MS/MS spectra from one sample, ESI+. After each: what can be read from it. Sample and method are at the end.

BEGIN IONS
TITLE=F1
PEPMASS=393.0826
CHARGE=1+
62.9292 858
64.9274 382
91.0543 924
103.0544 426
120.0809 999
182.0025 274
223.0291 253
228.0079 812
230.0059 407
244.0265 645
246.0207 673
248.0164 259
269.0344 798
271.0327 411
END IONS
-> Fragments with one fitting formula: 120.0809 C8H10N+, 103.0544 C8H7+, 91.0543 C7H7+. RT = 582 s Energy setting: 53.

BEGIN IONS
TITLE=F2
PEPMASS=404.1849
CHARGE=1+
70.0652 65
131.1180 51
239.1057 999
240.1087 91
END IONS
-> Formula candidates: C17H30N3O6S+, score 0.85; C19H27N5O3P+, score 0.15. If right, neutral C17H29N3O6S, [M+H]+. Under C17H30N3O6S+: peaks explained: 239.1057 C8H19N2O4S+, 131.1180 C6H15N2O+, 70.0652 C4H8N+. RT = 582 s Energy setting: 53.

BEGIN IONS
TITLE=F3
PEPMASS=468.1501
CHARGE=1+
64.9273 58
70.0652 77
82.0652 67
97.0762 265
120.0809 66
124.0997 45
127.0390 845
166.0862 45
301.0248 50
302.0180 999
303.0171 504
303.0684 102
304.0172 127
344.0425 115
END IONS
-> Fragments with one fitting formula: 127.0390 C6H7O3+, 120.0809 C8H10N+, 97.0762 C5H9N2+, 82.0652 C5H8N+, 70.0652 C4H8N+. RT = 583 s Energy setting: 53.

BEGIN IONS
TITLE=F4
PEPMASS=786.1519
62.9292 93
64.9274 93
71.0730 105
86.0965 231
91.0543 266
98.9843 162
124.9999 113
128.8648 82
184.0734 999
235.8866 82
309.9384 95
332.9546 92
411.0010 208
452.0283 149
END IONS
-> Fragments with one fitting formula: 91.0543 C7H7+, 86.0965 C5H12N+. The spectrum may be mixed. RT = 583 s Energy setting: 53.

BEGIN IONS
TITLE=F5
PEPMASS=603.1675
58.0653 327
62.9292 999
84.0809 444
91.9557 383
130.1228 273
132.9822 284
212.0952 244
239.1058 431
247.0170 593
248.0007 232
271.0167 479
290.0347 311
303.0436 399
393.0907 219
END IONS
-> Fragments with one fitting formula: 130.1228 C7H16NO+, 84.0809 C5H10N+, 58.0653 C3H8N+. RT = 583 s Energy setting: 53.

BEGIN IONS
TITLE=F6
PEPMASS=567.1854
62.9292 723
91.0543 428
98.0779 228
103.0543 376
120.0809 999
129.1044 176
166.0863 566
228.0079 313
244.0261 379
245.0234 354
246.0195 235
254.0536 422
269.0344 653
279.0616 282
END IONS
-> Fragments with one fitting formula: 120.0809 C8H10N+, 103.0543 C8H7+, 91.0543 C7H7+. RT = 584 s Energy setting: 53.

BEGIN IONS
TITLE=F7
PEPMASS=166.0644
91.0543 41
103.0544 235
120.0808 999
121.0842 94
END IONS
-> Fragments with one fitting formula: 103.0544 C8H7+. The spectrum may be mixed. RT = 584 s Energy setting: 53.

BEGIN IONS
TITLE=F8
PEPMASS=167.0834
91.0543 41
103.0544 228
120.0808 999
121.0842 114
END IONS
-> Fragments with one fitting formula: 120.0808 C8H10N+, 103.0544 C8H7+. The spectrum may be mixed. RT = 585 s Energy setting: 53.

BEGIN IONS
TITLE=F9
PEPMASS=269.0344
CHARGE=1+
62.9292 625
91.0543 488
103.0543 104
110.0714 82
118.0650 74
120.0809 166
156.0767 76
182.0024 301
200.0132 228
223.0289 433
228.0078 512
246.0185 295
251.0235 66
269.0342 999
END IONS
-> Reads as copper adduct ion (CuC11H14N2O2+). RT = 585 s Energy setting: 53.

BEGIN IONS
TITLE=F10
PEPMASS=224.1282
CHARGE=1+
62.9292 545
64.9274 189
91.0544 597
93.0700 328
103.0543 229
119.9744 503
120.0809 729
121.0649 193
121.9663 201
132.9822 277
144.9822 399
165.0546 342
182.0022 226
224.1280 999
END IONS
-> Ion formula C12H18NO3+; adduct and structure open. RT = 585 s Energy setting: 53.

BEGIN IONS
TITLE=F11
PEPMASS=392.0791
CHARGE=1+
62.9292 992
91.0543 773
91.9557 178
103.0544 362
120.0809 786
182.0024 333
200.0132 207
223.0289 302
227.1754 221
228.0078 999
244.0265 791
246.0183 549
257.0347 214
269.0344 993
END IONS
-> Fragments with one fitting formula: 120.0809 C8H10N+, 103.0544 C8H7+, 91.0543 C7H7+. RT = 586 s Energy setting: 53.

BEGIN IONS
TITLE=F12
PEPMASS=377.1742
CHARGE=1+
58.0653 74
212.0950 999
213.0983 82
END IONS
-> Formula candidates: C16H29N2O6S+, score 0.70. If right, neutral C16H28N2O6S, [M+H]+. Under C16H29N2O6S+: fragment formulas: 212.0950 C7H18NO4S+, 58.0653 C3H8N+. RT = 586 s Energy setting: 53.

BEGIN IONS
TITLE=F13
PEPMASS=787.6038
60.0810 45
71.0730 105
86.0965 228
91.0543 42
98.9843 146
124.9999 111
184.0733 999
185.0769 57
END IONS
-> Ion formula C44H85NO8P+; adduct and structure open. Class: Glycerophospholipids. What was isolated is the M+1 isotope of that ion. RT = 588 s Energy setting: 53.

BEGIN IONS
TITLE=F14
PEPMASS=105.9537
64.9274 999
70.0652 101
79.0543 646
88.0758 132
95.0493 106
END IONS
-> No annotation. RT = 588 s Energy setting: 53.

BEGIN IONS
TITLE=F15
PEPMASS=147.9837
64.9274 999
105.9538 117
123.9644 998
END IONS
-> Likely inorganic or metal-containing ion. RT = 589 s Energy setting: 53.

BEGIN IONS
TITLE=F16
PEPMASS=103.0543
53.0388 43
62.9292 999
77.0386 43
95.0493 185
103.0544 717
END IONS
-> Ion formula probably C8H7+. The call may need more than this one scan. Some main peaks are unassigned, so the spectrum may be mixed. RT = 589 s Energy setting: 53.

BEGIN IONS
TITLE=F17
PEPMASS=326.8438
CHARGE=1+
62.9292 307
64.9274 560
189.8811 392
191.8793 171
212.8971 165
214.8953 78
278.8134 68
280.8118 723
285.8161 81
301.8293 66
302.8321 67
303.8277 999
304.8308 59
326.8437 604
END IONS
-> Likely inorganic or metal-containing ion. RT = 590 s Energy setting: 53.

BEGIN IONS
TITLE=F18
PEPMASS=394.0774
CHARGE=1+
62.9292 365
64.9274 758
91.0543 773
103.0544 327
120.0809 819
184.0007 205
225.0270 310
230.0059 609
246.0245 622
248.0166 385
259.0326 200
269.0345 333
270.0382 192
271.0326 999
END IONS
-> Fragments with one fitting formula: 120.0809 C8H10N+, 103.0544 C8H7+, 91.0543 C7H7+. RT = 590 s Energy setting: 53.

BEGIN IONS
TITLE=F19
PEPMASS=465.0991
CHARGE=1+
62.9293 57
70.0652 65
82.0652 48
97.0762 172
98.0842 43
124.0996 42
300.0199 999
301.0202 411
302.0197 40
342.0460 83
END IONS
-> Fragments with one fitting formula: 97.0762 C5H9N2+, 70.0652 C4H8N+. RT = 591 s Energy setting: 53.

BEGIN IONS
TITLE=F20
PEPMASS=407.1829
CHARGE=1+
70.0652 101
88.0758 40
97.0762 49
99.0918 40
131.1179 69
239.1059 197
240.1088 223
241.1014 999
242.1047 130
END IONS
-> Fragments with one fitting formula: 131.1179 C6H15N2O+, 70.0652 C4H8N+. Formula candidates: C21H23N6O3+, score 0.32. RT = 591 s Energy setting: 53.

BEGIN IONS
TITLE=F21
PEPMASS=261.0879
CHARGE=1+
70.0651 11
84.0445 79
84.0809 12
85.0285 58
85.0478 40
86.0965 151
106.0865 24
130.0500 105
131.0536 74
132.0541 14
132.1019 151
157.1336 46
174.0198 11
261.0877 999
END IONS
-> [M+Na]+ of C8H18N2O4S; best candidate, uncertain: 4-(2-Hydroxyethyl)-1-piperazineethanesulfonic acid, O=S(=O)(O)CCN1CCN(CCO)CC1. RT = 594 s Energy setting: 53.
Chance of each structure for C8H18N2O4S [M+Na]+: 4-(2-Hydroxyethyl)-1-piperazineethanesulfonic acid, O=S(=O)(O)CCN1CCN(CCO)CC1 (0.68) | other (0.32)
Fragment ions: 70.0651: C4H8N+ | 84.0445: C4H6NO+ | 84.0809: C5H10N+ | 85.0285: C4H5O2+ | 86.0965: C5H12N+ | 106.0865: C4H12NO2+ | 130.0500: C5H8NO3+ | 131.0536: C6H11OS+ | 132.1019: C6H14NO2+ | 157.1336: C8H17N2O+ | 174.0198: C4H9NNaO3S+ (loss of C4H9NO) | 261.0877: C8H18N2NaO4S+ precursor

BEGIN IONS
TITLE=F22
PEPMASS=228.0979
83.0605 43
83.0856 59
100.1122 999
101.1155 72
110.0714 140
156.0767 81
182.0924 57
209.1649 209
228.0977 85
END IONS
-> Likely formula C9H13N3O4 ([M+H]+, ion C9H14N3O4+). Class: Carboxylic acids and derivatives. The spectrum may be mixed. RT = 594 s Energy setting: 53.
Chance of each structure for C9H13N3O4 [M+H]+: CC(O)C(=O)NC(Cc1cnc[nH]1)C(=O)O (in silico) (0.15) | 3-hydroxypropionyl histidine, O=C(CCO)NC(Cc1cnc[nH]1)C(=O)O (0.06) | COCC(=O)NC(Cc1cnc[nH]1)C(=O)O (0.04) | other (0.75)
Fragment ions: 83.0605: C4H7N2+ | 83.0856: C6H11+ | 100.1122: C6H14N+ | 110.0714: C5H8N3+ | 156.0767: C6H10N3O2+ (loss of C3H4O2) | 182.0924: C8H12N3O2+ (loss of CH2O2) | 228.0977: C9H14N3O4+ precursor

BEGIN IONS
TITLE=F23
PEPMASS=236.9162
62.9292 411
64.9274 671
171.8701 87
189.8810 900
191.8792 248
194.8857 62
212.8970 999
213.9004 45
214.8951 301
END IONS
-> Likely inorganic or metal-containing ion. RT = 594 s Energy setting: 53.

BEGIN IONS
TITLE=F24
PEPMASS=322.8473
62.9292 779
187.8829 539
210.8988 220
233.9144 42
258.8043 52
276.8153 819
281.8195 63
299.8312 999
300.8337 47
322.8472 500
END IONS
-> Likely inorganic or metal-containing ion. RT = 594 s Energy setting: 53.

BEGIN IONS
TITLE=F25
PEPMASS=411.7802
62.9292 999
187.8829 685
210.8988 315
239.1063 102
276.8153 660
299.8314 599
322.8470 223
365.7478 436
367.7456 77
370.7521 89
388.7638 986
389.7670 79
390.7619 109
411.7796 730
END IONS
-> Likely inorganic or metal-containing ion. RT = 595 s Energy setting: 53.

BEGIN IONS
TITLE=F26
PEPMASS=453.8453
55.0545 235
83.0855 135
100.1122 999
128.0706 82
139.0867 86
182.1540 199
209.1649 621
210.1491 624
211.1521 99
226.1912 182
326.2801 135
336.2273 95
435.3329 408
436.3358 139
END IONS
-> Fragments with one fitting formula: 139.0867 C7H11N2O+, 128.0706 C6H10NO2+, 100.1122 C6H14N+, 83.0855 C6H11+, 55.0545 C4H7+. The spectrum may be mixed. RT = 595 s Energy setting: 53.

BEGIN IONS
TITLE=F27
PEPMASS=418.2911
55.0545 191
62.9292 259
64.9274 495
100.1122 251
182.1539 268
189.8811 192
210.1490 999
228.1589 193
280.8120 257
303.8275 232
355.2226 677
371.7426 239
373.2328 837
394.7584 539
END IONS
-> Precursor loses C2H7N to 373.2328. Fragments with one fitting formula: 100.1122 C6H14N+, 55.0545 C4H7+. Formula candidates: C20H40N3O6+, score 0.39. RT = 595 s Energy setting: 53.

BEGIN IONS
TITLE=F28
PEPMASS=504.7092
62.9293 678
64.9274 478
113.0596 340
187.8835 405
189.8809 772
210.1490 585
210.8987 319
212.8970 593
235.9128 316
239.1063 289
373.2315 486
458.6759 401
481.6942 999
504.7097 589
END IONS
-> Fragments with one fitting formula: 113.0596 C6H9O2+. RT = 595 s Energy setting: 53.

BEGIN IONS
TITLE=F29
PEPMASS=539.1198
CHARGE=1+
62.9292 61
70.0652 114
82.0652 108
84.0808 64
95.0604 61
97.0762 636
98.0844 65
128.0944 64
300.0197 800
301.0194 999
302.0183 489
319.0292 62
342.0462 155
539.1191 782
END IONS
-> Fragments with one fitting formula: 97.0762 C5H9N2+, 95.0604 C5H7N2+, 84.0808 C5H10N+, 82.0652 C5H8N+, 70.0652 C4H8N+. RT = 596 s Energy setting: 53.

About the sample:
Mass spectrometer: Thermo Q Exactive Orbitrap
This injection: method: MS/MS positive mode; run type: pooled QC; chromatography: HILIC; SeQuant ZIC-pHILIC (150 x 4.2 mm, 5 um); material: Cultured cells
Project: Chemoresistant Cancer Cell Lines are Characterized by Migratory, Amino Acid Metabolism, Protein Catabolism and IFN1 Signalling Perturbations
Repository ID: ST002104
